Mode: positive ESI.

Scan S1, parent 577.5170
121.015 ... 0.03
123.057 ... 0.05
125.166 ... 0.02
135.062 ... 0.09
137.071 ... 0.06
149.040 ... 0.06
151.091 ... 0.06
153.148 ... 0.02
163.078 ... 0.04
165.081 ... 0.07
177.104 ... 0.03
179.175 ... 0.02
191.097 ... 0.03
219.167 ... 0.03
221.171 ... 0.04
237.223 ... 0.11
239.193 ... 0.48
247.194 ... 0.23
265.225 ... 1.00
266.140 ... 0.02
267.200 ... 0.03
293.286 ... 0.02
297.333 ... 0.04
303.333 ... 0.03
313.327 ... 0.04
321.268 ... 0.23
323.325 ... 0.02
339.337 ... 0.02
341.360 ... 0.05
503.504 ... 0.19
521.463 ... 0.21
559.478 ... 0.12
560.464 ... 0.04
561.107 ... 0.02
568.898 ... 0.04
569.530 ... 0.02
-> Composition C37H69O4+; not identified further. This scan alone may not settle the call. Much of the strong signal is not assigned to this ion. tR 51.7 min.

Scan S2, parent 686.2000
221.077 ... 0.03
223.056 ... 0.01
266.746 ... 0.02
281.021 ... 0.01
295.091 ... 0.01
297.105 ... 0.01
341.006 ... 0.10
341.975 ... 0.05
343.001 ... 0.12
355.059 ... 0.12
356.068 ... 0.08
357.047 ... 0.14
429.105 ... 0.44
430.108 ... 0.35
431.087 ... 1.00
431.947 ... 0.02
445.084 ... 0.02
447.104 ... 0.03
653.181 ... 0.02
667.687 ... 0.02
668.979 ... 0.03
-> Likely siloxane background ion. This scan alone may not settle the call. tR 51.8 min.

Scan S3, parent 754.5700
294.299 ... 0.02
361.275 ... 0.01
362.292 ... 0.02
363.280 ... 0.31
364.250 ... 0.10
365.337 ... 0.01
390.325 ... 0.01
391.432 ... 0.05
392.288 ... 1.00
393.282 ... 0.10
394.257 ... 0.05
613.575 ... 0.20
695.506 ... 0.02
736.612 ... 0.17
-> Composition C43H81NO7P+; not identified further. Much of the strong signal is not assigned to this ion. tR 51.9 min.

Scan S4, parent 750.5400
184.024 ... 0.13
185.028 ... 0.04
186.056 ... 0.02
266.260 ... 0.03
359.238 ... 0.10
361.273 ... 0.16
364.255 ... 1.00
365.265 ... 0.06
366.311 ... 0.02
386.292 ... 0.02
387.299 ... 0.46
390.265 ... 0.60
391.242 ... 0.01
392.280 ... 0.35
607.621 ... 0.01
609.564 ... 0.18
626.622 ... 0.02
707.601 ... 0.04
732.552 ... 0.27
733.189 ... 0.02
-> Ion formula probably C43H77NO7P+. tR 52.1 min.

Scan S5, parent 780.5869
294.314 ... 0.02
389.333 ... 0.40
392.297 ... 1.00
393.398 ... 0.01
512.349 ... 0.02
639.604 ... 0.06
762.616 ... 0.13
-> Ion formula probably C45H83NO7P+. This scan alone may not settle the call. tR 52.2 min.

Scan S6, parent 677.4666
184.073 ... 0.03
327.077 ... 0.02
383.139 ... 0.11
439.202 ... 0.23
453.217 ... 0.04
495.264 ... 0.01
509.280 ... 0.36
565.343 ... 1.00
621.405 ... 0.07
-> Ion formula probably C43H66O4P+. tR 52.3 min.
Fragment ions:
621.405 = C39H58O4P+
565.343 = C35H50O4P+
509.280 = C31H42O4P+
439.202 = C26H32O4P+
383.139 = C22H24O4P+

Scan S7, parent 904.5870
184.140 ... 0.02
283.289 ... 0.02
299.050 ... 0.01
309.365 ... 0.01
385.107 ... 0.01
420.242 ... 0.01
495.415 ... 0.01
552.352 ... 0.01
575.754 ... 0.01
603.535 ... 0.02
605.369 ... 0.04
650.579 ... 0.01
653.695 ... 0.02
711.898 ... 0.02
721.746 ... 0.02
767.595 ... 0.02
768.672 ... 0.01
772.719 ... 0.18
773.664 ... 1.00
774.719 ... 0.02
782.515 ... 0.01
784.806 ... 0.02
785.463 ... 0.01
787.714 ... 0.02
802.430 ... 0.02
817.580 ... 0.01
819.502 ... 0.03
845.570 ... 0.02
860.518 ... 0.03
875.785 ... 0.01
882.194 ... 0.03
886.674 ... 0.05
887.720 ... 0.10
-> Ion formula probably C47H87NO13P+. Much of the strong signal is not assigned to this ion. tR 52.4 min.

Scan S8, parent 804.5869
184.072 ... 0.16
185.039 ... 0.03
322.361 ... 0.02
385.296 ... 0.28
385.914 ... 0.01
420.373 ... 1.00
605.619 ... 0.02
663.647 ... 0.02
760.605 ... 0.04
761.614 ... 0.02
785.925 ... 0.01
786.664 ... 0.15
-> Ion formula probably C47H83NO7P+. Likely class: Glycerophospholipids. This scan alone may not settle the call. tR 52.4 min.
Fragment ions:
385.296 = C25H39NO2+•
184.072 = C9H12O4+•

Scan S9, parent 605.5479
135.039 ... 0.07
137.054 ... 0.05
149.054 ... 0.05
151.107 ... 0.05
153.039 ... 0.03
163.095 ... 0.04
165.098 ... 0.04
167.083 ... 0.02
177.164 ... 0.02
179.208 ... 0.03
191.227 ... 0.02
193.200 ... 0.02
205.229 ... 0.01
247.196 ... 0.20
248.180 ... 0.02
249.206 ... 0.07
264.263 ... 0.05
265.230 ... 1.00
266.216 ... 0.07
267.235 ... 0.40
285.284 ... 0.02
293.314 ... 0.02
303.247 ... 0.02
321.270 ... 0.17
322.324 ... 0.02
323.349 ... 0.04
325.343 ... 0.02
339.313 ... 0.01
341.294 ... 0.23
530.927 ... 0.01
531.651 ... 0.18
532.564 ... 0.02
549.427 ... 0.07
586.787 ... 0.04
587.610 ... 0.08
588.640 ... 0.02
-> Ion formula probably C39H73O4+. tR 52.5 min.

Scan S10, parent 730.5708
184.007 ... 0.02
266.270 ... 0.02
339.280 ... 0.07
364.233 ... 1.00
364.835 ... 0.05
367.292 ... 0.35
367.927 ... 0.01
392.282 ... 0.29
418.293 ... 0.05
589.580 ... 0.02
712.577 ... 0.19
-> Composition C41H81NO7P+; not identified further. tR 52.5 min.

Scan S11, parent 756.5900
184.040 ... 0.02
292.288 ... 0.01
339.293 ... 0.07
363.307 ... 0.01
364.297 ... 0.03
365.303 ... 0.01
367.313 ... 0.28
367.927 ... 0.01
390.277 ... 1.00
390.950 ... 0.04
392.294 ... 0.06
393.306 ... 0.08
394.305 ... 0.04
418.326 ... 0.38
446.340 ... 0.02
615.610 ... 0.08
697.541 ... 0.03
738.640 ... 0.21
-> Ion formula probably C43H83NO7P+. This scan alone may not settle the call. tR 52.6 min.
Fragment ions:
394.305 = C20H45NO4P+
392.294 = C27H38NO+

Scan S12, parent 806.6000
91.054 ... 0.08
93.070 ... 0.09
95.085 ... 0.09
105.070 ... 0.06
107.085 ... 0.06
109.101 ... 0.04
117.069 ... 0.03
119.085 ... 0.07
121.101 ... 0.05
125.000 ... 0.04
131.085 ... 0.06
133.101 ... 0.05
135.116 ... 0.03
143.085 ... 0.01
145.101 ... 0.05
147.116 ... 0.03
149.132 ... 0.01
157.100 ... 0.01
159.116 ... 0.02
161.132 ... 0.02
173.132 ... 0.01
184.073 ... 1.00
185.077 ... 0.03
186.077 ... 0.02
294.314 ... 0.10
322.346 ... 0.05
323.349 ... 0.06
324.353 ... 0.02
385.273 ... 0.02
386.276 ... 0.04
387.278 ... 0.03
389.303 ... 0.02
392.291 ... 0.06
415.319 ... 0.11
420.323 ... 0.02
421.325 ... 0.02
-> Ion formula probably C47H85NO7P+. tR 52.7 min.
Fragment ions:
415.319 = C27H43O3+
392.291 = C20H43NO4P+
322.346 = C22H44N+
294.314 = C20H40N+
184.073 = C5H15NO4P+
145.101 = C11H13+
133.101 = C10H13+
131.085 = C10H11+
125.000 = C2H6O4P+
121.101 = C9H13+
119.085 = C9H11+
107.085 = C8H11+
105.070 = C8H9+
95.085 = C7H11+
93.070 = C7H9+
91.054 = C7H7+

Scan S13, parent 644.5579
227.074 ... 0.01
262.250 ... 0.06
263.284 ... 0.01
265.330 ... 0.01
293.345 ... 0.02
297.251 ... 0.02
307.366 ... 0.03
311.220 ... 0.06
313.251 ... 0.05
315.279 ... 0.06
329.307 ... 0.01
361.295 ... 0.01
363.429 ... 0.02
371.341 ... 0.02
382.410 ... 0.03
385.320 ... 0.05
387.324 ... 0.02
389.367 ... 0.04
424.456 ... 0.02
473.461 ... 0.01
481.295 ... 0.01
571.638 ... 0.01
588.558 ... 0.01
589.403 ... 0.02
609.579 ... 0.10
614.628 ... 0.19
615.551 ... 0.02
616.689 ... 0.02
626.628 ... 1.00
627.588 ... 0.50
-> Likely inorganic or metal-containing ion. tR 52.7 min.

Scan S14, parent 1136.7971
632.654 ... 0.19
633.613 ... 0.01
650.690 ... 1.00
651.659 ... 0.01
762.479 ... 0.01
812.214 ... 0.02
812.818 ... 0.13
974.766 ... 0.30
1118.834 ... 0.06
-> [M+H]+ of C60H113NO18; a weak lead is iGb3Cer d18:0/24:1, CCCCCCCCC=CCCCCCCCCCCCCCC(=O)NC(COC1OC(CO)C(OC2OC(CO)C(O)C(OC3OC(CO)C(O)C(O)C3O)C2O)C(O)C1O)C(O)CCCCCCCCCCCCCCC or something close to it. This scan alone may not settle the call. tR 52.8 min.
Fragment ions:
974.766 = C58H104NO10+
812.818 = C55H106NO2+
Ranked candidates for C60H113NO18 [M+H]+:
CCCCCCCCCCCCCC=CC(O)C(COC1OC(CO)C(OC2OC(CO)C(OC3OC(CO)C(O)C(O)C3O)C(O)C2O)C(O)C1O)NC(=O)CCCCCCCCCCCCCCCCCCCCCCC: 19%
Gb3Cer d18:0/24:1, CCCCCCCCC=CCCCCCCCCCCCCCC(=O)NC(COC1OC(CO)C(OC2OC(CO)C(OC3OC(CO)C(O)C(O)C3O)C(O)C2O)C(O)C1O)C(O)CCCCCCCCCCCCCCC: 5%
CCCCCCCCCCCCCC=CC(O)C(COC1OC(CO)C(O)C(OC2OC(CO)C(O)C(O)C2O)C1OC1OC(CO)C(O)C(O)C1O)NC(=O)CCCCCCCCCCCCCCCCCCCCCCC: 4%
iGb3Cer d18:0/24:1, CCCCCCCCC=CCCCCCCCCCCCCCC(=O)NC(COC1OC(CO)C(OC2OC(CO)C(O)C(OC3OC(CO)C(O)C(O)C3O)C2O)C(O)C1O)C(O)CCCCCCCCCCCCCCC: 4%
none of these: 68%

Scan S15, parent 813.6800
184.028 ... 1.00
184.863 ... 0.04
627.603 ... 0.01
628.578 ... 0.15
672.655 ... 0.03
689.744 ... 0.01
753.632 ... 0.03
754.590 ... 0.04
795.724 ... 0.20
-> Ion formula probably C47H94N2O6P+. This scan alone may not settle the call. tR 52.8 min.
Fragment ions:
628.578 = C38H79NO3P+
184.028 = C8H9O3P+•

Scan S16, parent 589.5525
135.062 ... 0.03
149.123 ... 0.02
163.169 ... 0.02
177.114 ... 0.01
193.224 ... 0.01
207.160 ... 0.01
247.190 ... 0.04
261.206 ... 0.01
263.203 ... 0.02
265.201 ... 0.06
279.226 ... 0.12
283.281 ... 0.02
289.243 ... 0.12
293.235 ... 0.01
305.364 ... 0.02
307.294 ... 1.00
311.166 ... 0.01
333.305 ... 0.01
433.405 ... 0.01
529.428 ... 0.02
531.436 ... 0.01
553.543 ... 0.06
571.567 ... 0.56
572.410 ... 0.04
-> Composition C39H73O3+; not identified further. This scan alone may not settle the call. Much of the strong signal is not assigned to this ion. tR 53.0 min.

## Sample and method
Source: Homo sapiens
Acquired on: LTQ Orbitrap Velos
Preparation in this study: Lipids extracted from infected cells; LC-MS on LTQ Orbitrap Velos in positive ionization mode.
Run details: method: lipidomics, positive ionization, LTQ Orbitrap Velos; treatment: icSARS-CoV infection; time: 60 h post-infection; dose: MOI 5; strain: 2B4; material: cells
Project: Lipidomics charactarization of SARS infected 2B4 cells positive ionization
Tags: proteomics
